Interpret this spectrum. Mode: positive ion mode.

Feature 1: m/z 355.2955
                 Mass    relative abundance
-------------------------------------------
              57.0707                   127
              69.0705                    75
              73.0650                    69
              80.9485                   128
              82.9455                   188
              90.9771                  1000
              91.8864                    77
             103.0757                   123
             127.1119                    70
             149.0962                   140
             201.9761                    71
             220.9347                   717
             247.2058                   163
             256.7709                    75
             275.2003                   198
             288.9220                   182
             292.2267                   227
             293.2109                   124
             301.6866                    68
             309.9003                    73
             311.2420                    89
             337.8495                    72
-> Ion formula probably C20H39N2O3+. Another ion of the same compound would help confirm this. Some main peaks are unassigned, so the spectrum may be mixed. tR 296 s.

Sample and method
Acquired on: Q Exactive
Study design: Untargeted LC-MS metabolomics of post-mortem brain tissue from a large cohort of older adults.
Run type: blank
Project: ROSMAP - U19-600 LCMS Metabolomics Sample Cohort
Tags: brain
